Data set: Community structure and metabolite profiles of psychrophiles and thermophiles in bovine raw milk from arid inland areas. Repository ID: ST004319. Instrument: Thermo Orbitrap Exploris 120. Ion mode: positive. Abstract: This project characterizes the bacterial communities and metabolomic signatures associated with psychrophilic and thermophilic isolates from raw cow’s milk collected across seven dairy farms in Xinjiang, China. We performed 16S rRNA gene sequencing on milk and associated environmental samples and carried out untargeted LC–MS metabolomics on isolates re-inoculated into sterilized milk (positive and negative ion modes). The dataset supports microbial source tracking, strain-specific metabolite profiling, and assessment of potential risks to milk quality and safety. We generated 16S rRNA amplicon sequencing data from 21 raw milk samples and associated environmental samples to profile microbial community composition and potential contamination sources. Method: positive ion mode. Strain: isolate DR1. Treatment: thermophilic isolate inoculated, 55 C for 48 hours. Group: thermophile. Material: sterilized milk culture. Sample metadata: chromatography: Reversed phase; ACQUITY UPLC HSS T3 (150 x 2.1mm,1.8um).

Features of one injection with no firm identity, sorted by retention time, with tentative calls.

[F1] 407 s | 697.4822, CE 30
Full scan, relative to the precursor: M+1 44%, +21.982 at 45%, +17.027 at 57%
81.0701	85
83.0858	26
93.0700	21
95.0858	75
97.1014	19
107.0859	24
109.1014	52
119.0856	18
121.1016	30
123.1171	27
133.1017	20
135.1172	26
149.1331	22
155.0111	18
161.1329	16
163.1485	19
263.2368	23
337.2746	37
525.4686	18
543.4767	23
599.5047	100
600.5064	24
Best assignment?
Tentatively the lipid PA 36:4 (C39H69O8P, [M+H]+).
Peaks: 599.5047 = C39H67O4+ (H3PO4 lost); 525.4686 = C36H61O2+ (C3H9O6P lost); 337.2746 = C21H37O3+; 263.2368 = C18H31O+; 163.1485 = C12H19+; 161.1329 = C12H17+; 155.0111 = C3H8O5P+; 149.1331 = C11H17+; 135.1172 = C10H15+; 133.1017 = C10H13+; 123.1171 = C9H15+; 121.1016 = C9H13+; 119.0856 = C9H11+; 109.1014 = C8H13+; 107.0859 = C8H11+; 97.1014 = C7H13+; 95.0858 = C7H11+; 93.0700 = C7H9+; 83.0858 = C6H11+; 81.0701 = C6H9+

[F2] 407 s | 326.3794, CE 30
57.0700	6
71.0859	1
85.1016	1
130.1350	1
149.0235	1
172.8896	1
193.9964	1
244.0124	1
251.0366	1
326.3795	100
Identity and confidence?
Tentative composition C22H48N+. Likely class: Organonitrogen compounds. The spectrum may be mixed.
Peaks: 326.3795 = C22H48N+ (precursor); 85.1016 = C6H13+; 71.0859 = C5H11+; 57.0700 = C4H9+

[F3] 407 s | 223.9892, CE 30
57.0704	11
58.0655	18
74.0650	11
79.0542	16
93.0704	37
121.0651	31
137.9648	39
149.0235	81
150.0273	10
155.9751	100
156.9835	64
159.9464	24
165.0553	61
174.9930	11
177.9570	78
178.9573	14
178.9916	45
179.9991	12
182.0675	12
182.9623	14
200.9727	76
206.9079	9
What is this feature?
Reads as inorganic or metal-containing ion.

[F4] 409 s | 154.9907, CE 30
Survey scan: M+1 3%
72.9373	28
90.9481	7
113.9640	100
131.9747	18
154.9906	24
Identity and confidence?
Reads as inorganic or metal-containing ion.

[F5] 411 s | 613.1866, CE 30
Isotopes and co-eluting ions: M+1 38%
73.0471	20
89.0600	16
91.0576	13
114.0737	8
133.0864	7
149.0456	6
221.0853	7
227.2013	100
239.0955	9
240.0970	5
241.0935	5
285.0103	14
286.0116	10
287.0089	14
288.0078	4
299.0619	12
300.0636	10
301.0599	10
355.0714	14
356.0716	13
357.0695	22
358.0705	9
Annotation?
Fragments with one fitting formula: 133.0864 C6H13O3+, 89.0600 C4H9O2+. Formula: undetermined. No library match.

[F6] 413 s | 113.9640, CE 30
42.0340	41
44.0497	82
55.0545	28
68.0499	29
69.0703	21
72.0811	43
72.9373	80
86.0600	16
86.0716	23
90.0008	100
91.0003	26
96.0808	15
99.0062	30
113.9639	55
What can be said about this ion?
Formula: undetermined. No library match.

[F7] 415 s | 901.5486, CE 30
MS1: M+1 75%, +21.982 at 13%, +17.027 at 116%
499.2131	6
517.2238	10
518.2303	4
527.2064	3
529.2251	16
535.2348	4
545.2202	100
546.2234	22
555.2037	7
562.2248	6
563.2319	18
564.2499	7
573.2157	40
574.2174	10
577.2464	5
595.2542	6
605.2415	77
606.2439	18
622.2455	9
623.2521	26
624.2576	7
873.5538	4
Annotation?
Ion C55H73N4O7+, likely [M+H]+ of C55H72N4O7; structure open. Likely class: Tetrapyrroles and derivatives.
Peaks: 873.5538 = C54H73N4O6+ (CO lost); 623.2521 = C35H35N4O7+; 605.2415 = C35H33N4O6+; 577.2464 = C34H33N4O5+; 573.2157 = C34H29N4O5+; 564.2499 = C34H34N3O5+; 562.2248 = C35H32NO6+; 545.2202 = C33H29N4O4+; 529.2251 = C33H29N4O3+; 518.2303 = C29H32N3O6+
Candidates for C55H72N4O7 [M+H]+, with the chance of each: C=Cc1c(C)c2cc3nc(c4c5[nH]c(cc6nc(cc1[nH]2)C(C=O)=C6CC)c(C)c5C(=O)C4(O)C(=O)OC)C(CCC(=O)OCC=C(C)CCCC(C)CCCC(C)CCCC(C)C)C3C (30%); other (70%)

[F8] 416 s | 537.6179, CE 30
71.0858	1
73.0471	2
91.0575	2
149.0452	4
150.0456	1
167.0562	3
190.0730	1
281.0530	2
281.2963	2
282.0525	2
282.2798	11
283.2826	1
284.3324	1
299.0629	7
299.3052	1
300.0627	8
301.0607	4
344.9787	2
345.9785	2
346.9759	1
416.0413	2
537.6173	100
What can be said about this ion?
Fragments with one fitting formula: 149.0452 C5H9O5+, 71.0858 C5H11+. Formula: undetermined. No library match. The spectrum may be mixed.
